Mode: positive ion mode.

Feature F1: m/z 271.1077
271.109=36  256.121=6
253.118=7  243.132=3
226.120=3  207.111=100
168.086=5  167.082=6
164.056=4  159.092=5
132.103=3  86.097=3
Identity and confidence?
Tentative composition C13H16N2NaO3+. This ion alone may not settle the call. Elutes at 126 s.

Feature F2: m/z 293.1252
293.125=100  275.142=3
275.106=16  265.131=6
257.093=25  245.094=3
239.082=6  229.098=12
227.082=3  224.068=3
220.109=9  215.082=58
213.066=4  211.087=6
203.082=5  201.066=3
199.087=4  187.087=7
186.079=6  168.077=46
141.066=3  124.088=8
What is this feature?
By mass alone: 168.077 C7H10N3O2+, 124.088 C6H10N3+. No confident formula. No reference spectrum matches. Elutes at 127 s.

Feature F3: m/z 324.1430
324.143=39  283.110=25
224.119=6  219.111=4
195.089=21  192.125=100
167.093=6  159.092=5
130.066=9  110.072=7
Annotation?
By mass alone: 167.093 C7H11N4O+, 130.066 C9H8N+, 110.072 C5H8N3+. Candidate ion formulas, none certain: C12H18N7O4+, score 0.15. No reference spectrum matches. Elutes at 127 s.

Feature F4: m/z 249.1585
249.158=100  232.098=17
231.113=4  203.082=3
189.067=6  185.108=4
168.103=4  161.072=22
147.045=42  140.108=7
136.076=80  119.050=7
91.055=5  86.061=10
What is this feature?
By mass alone: 140.108 C8H14NO+, 136.076 C8H10NO+, 86.061 C4H8NO+. No confident formula. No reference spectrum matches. Elutes at 127 s.

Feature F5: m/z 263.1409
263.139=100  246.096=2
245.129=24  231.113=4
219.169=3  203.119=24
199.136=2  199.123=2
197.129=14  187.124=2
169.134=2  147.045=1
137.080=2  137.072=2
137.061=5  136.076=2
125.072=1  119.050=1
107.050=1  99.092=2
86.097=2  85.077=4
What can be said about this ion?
Mass differences fit C2H4O2 to 203.119. Candidate ion formulas, none certain: C14H19N2O3+, score 0.79. Under C14H19N2O3+: fragment formulas: 245.129 C14H17N2O2+, 203.119 C12H15N2O+, 197.129 C10H17N2O2+, 187.124 C12H15N2+, 147.045 C9H7O2+, 137.072 C7H9N2O+, 137.061 C8H9O2+, 136.076 C8H10NO+, 125.072 C6H9N2O+, 119.050 C8H7O+, 107.050 C7H7O+, 99.092 C5H11N2+, 86.097 C5H12N+, 85.077 C4H9N2+. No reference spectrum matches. Elutes at 127 s.

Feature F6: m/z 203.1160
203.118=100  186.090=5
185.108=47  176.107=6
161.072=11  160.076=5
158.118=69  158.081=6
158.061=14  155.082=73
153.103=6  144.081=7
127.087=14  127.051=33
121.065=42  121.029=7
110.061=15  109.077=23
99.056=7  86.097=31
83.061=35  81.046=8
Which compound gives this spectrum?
The ion is C10H16N2NaO+. This ion alone may not settle the call. Elutes at 128 s.

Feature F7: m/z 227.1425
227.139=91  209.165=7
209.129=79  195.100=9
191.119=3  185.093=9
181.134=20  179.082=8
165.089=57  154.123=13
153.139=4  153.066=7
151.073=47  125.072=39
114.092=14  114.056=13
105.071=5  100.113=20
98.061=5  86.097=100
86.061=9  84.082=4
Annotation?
No confident formula. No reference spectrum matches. Elutes at 130 s.

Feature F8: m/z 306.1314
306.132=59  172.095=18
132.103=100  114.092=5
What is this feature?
By mass alone: 132.103 C6H14NO2+, 114.092 C6H12NO+. No confident formula. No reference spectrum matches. Elutes at 132 s.

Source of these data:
Listed for the study as a whole: Epicoccum, Bacillus
Acquired on: Q Exactive
Preparation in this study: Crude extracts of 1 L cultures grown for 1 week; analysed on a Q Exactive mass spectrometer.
Time: 1 week
Material: crude extract of culture
Dataset: Florida Citrus Strains crude extracts - 02212020
Keywords: citrus
Repository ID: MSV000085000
